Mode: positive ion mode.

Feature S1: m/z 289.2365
1. 57.0697 [44] (C4H9+)
2. 59.0490 [9] (C3H7O+)
3. 71.0853 [39] (C5H11+)
4. 85.1009 [33] (C6H13+)
5. 87.0437 [4] (C4H7O2+)
6. 89.0594 [100]
7. 99.1165 [3]
8. 101.0593 [4] (C5H9O2+ (loss of C11H24O2))
9. 107.0699 [49] (C4H11O3+ (loss of C12H22O))
10. 133.0855 [11]
11. 151.0961 [14] (C6H15O4+ (loss of C10H18))
12. 228.2032 [4]
13. 263.1159 [5]
Interpretation: Ion C16H33O4+, likely [M+H]+ of C16H32O4; structure open. Likely class: Organooxygen compounds. Estimated probability 0.79. Retention time: 25.8 min.
Chance of each structure: 0.17 CCCCCCCCOCCOCCOCCOCCO as [M+H-H2O]+; 0.12 CCCCCCCCC=COCCOCCOCCO as [M+H]+ (in silico); 0.71 none of these

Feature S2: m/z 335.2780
1. 57.0697 [29] (C4H9+)
2. 59.0490 [5] (C3H7O+)
3. 71.0853 [29] (C5H11+)
4. 85.1009 [23] (C6H13+)
5. 87.0438 [7] (C4H7O2+)
6. 89.0594 [100]
7. 99.1165 [4] (C7H15+)
8. 107.0699 [6] (C4H11O3+)
9. 133.0855 [30]
10. 151.0961 [38] (C6H15O4+ (loss of C12H24O))
11. 195.1222 [4]
12. 228.2036 [4]
13. 319.2833 [4]
Interpretation: [M+H]+ of C18H38O5; a weak lead is 2-[2-[2-(2-decoxyethoxy)ethoxy]ethoxy]ethanol, CCCCCCCCCCOCCOCCOCCOCCO or something close to it. Estimated probability 0.68. Retention time: 25.8 min.
Chance of each structure for C18H38O5 [M+H]+: 0.68 2-[2-[2-(2-decoxyethoxy)ethoxy]ethoxy]ethanol, CCCCCCCCCCOCCOCCOCCOCCO; 0.32 none of these

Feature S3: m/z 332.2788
1. 57.0697 [29] (C4H9+)
2. 59.0490 [3]
3. 71.0853 [29] (C5H11+)
4. 73.0645 [3]
5. 85.1009 [21] (C6H13+)
6. 87.0438 [6] (C4H7O2+)
7. 89.0594 [100]
8. 99.1164 [3]
9. 107.0698 [6] (C4H11O3+)
10. 133.0855 [31]
11. 151.0960 [40] (C6H15O4+ (loss of C12H23N))
12. 195.1223 [4]
13. 319.2832 [3]
Interpretation: Best ion formula, uncertain: C18H38NO4+. This ion alone may not settle the call. Estimated probability 0.78. Retention time: 25.9 min.

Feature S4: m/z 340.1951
1. 51.9586 [6]
2. 57.0334 [10] (C3H5O+)
3. 57.0697 [21] (C4H9+)
4. 59.0489 [70] (C3H7O+)
5. 67.0122 [7]
6. 69.0698 [19] (C5H9+)
7. 73.0282 [100] (C3H5O2+)
8. 74.0962 [8]
9. 81.0697 [12] (C6H9+)
10. 85.1010 [8] (C6H13+)
11. 87.0437 [92] (C4H7O2+)
12. 89.0595 [13] (C4H9O2+)
13. 93.0694 [10] (C7H9+)
14. 95.0854 [8] (C7H11+)
15. 101.0594 [49] (C5H9O2+)
16. 103.0750 [14] (C5H11O2+)
17. 109.1006 [12] (C8H13+)
18. 117.0908 [10] (C6H13O2+)
19. 121.1008 [12] (C9H13+)
20. 147.1163 [8] (C11H15+ (loss of C3H15NO8))
21. 159.0394 [9]
22. 171.1376 [22] (C10H19O2+ (loss of C4H11NO6))
23. 172.1405 [11]
24. 197.0879 [7]
25. 201.1635 [7]
26. 205.9438 [7]
27. 215.9239 [8]
28. 250.0296 [7]
29. 291.1251 [9]
30. 305.1188 [14]
Interpretation: Ion C14H30NO8+, likely [M+NH4]+ of C14H26O8; structure open. Estimated probability 0.86. Retention time: 25.9 min.

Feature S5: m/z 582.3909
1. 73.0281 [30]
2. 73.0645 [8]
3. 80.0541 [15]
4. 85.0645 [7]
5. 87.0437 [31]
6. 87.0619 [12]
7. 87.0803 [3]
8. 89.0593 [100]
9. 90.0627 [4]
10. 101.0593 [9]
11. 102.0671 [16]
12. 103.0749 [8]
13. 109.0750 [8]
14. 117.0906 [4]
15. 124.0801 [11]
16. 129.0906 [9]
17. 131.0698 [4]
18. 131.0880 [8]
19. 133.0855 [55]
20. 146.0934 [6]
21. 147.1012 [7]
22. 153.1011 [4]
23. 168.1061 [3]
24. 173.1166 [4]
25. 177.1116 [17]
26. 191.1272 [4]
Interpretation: Fragments with one fitting formula: 147.1012 C7H15O3+, 133.0855 C6H13O3+, 129.0906 C7H13O2+, 103.0749 C5H11O2+, 101.0593 C5H9O2+, 89.0593 C4H9O2+, 87.0437 C4H7O2+, 85.0645 C5H9O+, 73.0645 C4H9O+, 73.0281 C3H5O2+. No confident formula. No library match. Retention time: 25.9 min.

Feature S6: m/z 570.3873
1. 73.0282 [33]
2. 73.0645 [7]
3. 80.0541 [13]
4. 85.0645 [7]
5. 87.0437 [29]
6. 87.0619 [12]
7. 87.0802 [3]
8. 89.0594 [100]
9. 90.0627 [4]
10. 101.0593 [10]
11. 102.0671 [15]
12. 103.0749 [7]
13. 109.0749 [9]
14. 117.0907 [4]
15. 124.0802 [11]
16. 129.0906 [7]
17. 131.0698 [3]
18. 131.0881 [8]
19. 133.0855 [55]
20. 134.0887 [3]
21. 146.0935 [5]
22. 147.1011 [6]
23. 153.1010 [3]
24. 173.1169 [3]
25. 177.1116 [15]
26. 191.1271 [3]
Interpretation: Fragments with one fitting formula: 147.1011 C7H15O3+, 133.0855 C6H13O3+, 129.0906 C7H13O2+, 103.0749 C5H11O2+, 101.0593 C5H9O2+, 89.0594 C4H9O2+, 87.0437 C4H7O2+, 85.0645 C5H9O+, 73.0645 C4H9O+, 73.0282 C3H5O2+. No confident formula. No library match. Retention time: 25.9 min.

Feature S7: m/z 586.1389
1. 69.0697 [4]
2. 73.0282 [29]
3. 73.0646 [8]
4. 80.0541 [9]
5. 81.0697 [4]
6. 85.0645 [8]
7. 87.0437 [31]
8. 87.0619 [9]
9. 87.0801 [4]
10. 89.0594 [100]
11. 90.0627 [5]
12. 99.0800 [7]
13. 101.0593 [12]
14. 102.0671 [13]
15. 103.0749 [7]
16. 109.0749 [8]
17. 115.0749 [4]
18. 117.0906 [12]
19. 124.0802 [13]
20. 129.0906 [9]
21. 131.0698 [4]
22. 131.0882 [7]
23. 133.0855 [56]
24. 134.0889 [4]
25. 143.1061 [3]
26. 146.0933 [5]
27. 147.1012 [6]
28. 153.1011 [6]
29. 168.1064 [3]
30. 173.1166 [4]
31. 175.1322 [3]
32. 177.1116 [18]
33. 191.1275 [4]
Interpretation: Fragments with one fitting formula: 147.1012 C7H15O3+, 133.0855 C6H13O3+, 129.0906 C7H13O2+, 117.0906 C6H13O2+, 103.0749 C5H11O2+, 101.0593 C5H9O2+, 99.0800 C6H11O+, 89.0594 C4H9O2+, 87.0437 C4H7O2+, 85.0645 C5H9O+, 73.0646 C4H9O+, 73.0282 C3H5O2+. No confident formula. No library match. Retention time: 25.9 min.

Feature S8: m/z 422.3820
1. 57.0697 [65] (C4H9+)
2. 59.0490 [31] (C3H7O+)
3. 69.0696 [97] (C5H9+)
4. 71.0490 [22] (C4H7O+)
5. 71.0853 [35] (C5H11+)
6. 74.0961 [38]
7. 81.0695 [74] (C6H9+)
8. 83.0853 [23] (C6H11+)
9. 85.1009 [31] (C6H13+)
10. 87.0437 [75] (C4H7O2+)
11. 89.0594 [88]
12. 93.0695 [39] (C7H9+)
13. 95.0852 [60] (C7H11+)
14. 105.0696 [38] (C8H9+)
15. 107.0851 [38] (C8H11+)
16. 109.1007 [76] (C8H13+)
17. 111.1165 [31] (C8H15+)
18. 119.0852 [65] (C9H11+)
19. 121.1007 [38] (C9H13+)
20. 123.1163 [56] (C9H15+)
21. 133.0855 [70]
22. 133.1007 [38] (C10H13+)
23. 135.1165 [41] (C10H15+)
24. 139.1115 [24] (C9H15O+)
25. 147.1164 [35] (C11H15+)
26. 149.1321 [28] (C11H17+)
27. 159.1165 [26] (C12H15+)
28. 161.1320 [20] (C12H17+)
29. 175.1477 [24] (C13H19+)
30. 177.1116 [24]
31. 187.1476 [22] (C14H19+)
32. 195.1221 [93] (C8H19O5+)
33. 203.1787 [21] (C15H23+)
34. 227.1998 [100] (C14H27O2+ (loss of C9H25NO3))
35. 377.3247 [25] (C21H45O5+ (loss of C2H7N))
36. 391.1450 [23]
Interpretation: Best ion formula, uncertain: C23H52NO5+. This spectrum alone may not be enough to confirm it. Estimated probability 0.50. Retention time: 25.9 min.

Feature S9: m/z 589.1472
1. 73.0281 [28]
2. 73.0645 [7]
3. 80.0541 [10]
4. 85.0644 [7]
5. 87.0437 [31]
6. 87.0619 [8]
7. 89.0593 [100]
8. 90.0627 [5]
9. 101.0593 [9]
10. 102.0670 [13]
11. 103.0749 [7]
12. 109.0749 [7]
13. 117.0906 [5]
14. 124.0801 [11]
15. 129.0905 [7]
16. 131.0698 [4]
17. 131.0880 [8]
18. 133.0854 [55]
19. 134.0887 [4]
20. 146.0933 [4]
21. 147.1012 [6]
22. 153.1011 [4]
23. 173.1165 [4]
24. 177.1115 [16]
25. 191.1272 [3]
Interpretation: Ranked ion formulas (unconfirmed): C35H25O9+ 0.54. If C35H25O9+: assigned ions: 101.0593 C5H9O2+, 87.0437 C4H7O2+, 85.0644 C5H9O+, 73.0645 C4H9O+, 73.0281 C3H5O2+. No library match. Retention time: 25.9 min.

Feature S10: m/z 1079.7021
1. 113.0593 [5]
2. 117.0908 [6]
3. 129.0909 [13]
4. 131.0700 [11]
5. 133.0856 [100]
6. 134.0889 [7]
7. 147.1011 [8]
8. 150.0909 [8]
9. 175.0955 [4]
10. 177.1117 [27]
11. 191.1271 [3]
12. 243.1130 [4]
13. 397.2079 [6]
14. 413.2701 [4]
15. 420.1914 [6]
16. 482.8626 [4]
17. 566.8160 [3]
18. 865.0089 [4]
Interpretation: Fragments with one fitting formula: 150.0909 C9H12NO+, 147.1011 C7H15O3+, 133.0856 C6H13O3+, 131.0700 C6H11O3+, 129.0909 C7H13O2+, 117.0908 C6H13O2+, 113.0593 C6H9O2+. No confident formula. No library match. Retention time: 25.9 min.

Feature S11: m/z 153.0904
1. 43.0177 [33] (C2H3O+ (loss of C7H10O))
2. 43.0541 [10] (C3H7+ (loss of C6H6O2))
3. 45.0333 [14] (C2H5O+ (loss of C7H8O))
4. 55.0541 [7] (C4H7+ (loss of C5H6O2))
5. 57.0333 [6] (C3H5O+ (loss of C6H8O))
6. 57.0697 [7] (C4H9+ (loss of C5H4O2))
7. 59.0490 [24] (C3H7O+ (loss of C6H6O))
8. 67.0540 [8] (C5H7+ (loss of C4H6O2))
9. 69.0697 [8] (C5H9+ (loss of C4H4O2))
10. 71.0489 [13] (C4H7O+ (loss of C5H6O))
11. 71.9516 [11]
12. 79.0539 [7] (C6H7+ (loss of C3H6O2))
13. 81.0696 [12] (C6H9+ (loss of C3H4O2))
14. 83.0487 [12] (C5H7O+ (loss of C4H6O))
15. 93.0695 [30] (C7H9+ (loss of C2H4O2))
16. 95.0488 [39] (C6H7O+ (loss of C3H6O))
17. 95.0852 [14] (C7H11+ (loss of C2H2O2))
18. 97.0644 [16] (C6H9O+ (loss of C3H4O))
19. 107.0851 [28] (C8H11+ (loss of CH2O2))
20. 109.0645 [21] (C7H9O+ (loss of C2H4O))
21. 109.1008 [16] (C8H13+ (loss of CO2))
22. 109.9578 [6]
23. 110.0672 [14]
24. 111.0435 [11] (C6H7O2+ (loss of C3H6))
25. 111.0801 [25] (C7H11O+ (loss of C2H2O))
26. 111.9679 [23]
27. 112.9662 [7]
28. 125.0185 [6]
29. 125.0591 [13] (C7H9O2+ (loss of C2H4))
30. 125.0957 [11] (C8H13O+ (loss of CO))
31. 126.0137 [52]
32. 129.9784 [11]
33. 135.0800 [19] (C9H11O+ (loss of H2O))
34. 135.1163 [21]
35. 151.0291 [9]
36. 153.0905 [100] (precursor)
Interpretation: Ion C9H13O2+, likely [M+H]+ of C9H12O2; structure open. Estimated probability 0.94. Retention time: 26.0 min.

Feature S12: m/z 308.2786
1. 57.0333 [9] (C3H5O+)
2. 57.0697 [31] (C4H9+)
3. 59.0490 [97] (C3H7O+)
4. 69.0697 [4] (C5H9+)
5. 71.0853 [26] (C5H11+)
6. 73.0282 [14] (C3H5O2+)
7. 73.0646 [3]
8. 81.0697 [3]
9. 83.0853 [4]
10. 85.1009 [27] (C6H13+)
11. 87.0437 [15] (C4H7O2+)
12. 89.0594 [100]
13. 99.1164 [3]
14. 101.0594 [19] (C5H9O2+)
15. 107.0698 [8] (C4H11O3+)
16. 115.0750 [5] (C6H11O2+ (loss of C10H27NO2))
17. 117.0908 [14] (C6H13O2+ (loss of C10H25NO2))
18. 133.0855 [28]
19. 151.0961 [60] (C6H15O4+ (loss of C10H23N))
20. 201.8646 [10]
21. 219.8751 [11]
22. 286.1093 [4]
23. 291.2516 [7] (C16H35O4+ (loss of NH3))
Interpretation: [M+NH4]+ of C16H34O4; a weak lead is 2-[2-(2-decoxyethoxy)ethoxy]ethanol, CCCCCCCCCCOCCOCCOCCO or something close to it. Estimated probability 0.51. Retention time: 26.0 min.
Chance of each structure for C16H34O4 [M+NH4]+: 0.14 2-[2-(2-decoxyethoxy)ethoxy]ethanol, CCCCCCCCCCOCCOCCOCCO; 0.86 none of these

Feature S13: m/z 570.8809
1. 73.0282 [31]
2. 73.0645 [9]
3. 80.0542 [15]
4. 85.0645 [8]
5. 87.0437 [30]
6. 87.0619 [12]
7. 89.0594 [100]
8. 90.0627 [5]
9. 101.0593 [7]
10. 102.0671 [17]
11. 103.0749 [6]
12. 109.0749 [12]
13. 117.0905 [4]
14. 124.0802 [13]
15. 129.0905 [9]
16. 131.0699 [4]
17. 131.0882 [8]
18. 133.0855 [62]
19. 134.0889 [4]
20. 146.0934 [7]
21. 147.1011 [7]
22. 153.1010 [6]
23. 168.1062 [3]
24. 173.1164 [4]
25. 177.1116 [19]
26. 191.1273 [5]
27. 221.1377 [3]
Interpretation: Fragments with one fitting formula: 147.1011 C7H15O3+, 133.0855 C6H13O3+, 129.0905 C7H13O2+, 103.0749 C5H11O2+, 101.0593 C5H9O2+, 89.0594 C4H9O2+, 87.0437 C4H7O2+, 85.0645 C5H9O+, 73.0645 C4H9O+, 73.0282 C3H5O2+. No confident formula. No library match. Retention time: 26.0 min.

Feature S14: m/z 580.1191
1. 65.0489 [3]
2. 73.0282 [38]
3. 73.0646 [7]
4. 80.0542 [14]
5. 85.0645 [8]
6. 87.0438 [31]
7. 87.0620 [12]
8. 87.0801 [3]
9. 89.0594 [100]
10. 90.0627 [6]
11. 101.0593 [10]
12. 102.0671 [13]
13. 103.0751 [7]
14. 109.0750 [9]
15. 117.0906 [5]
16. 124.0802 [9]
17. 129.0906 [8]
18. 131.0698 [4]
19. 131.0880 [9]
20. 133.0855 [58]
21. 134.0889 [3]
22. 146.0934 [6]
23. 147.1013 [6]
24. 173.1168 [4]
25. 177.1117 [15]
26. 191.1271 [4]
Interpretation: Fragments with one fitting formula: 147.1013 C7H15O3+, 133.0855 C6H13O3+, 129.0906 C7H13O2+, 103.0751 C5H11O2+, 101.0593 C5H9O2+, 89.0594 C4H9O2+, 87.0438 C4H7O2+, 85.0645 C5H9O+, 73.0646 C4H9O+, 73.0282 C3H5O2+. Ranked ion formulas (unconfirmed): C30H23NNaO10+ 0.18. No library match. Retention time: 26.0 min.

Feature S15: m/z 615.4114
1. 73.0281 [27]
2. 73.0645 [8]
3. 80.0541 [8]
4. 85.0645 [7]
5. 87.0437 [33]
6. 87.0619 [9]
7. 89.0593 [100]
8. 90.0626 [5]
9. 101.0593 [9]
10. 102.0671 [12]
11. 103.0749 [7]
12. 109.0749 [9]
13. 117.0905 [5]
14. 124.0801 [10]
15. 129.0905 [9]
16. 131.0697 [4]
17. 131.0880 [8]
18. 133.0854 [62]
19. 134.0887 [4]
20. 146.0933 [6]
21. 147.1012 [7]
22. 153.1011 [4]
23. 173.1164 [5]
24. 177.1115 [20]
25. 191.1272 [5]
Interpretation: Fragments with one fitting formula: 173.1164 C9H17O3+, 147.1012 C7H15O3+, 133.0854 C6H13O3+, 129.0905 C7H13O2+, 117.0905 C6H13O2+, 103.0749 C5H11O2+, 101.0593 C5H9O2+, 89.0593 C4H9O2+, 87.0437 C4H7O2+, 85.0645 C5H9O+, 73.0645 C4H9O+, 73.0281 C3H5O2+. No confident formula. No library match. Retention time: 26.1 min.

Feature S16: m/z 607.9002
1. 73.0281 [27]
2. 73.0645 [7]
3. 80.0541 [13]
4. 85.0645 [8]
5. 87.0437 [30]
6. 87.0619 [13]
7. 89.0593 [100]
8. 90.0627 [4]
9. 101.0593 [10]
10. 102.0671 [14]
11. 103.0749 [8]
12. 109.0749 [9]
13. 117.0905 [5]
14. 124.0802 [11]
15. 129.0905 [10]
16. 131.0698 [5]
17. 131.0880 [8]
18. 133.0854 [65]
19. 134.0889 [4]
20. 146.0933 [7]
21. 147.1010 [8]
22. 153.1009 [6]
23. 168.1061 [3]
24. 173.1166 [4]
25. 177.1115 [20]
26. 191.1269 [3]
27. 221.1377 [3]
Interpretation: Fragments with one fitting formula: 147.1010 C7H15O3+, 133.0854 C6H13O3+, 129.0905 C7H13O2+, 103.0749 C5H11O2+, 101.0593 C5H9O2+, 89.0593 C4H9O2+, 87.0437 C4H7O2+, 85.0645 C5H9O+, 73.0645 C4H9O+, 73.0281 C3H5O2+. No confident formula. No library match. Retention time: 26.1 min.

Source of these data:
Source: Archangium primigenium
MS platform: Orbitrap Fusion
Sample metadata: method: Orbitrap Fusion
Title: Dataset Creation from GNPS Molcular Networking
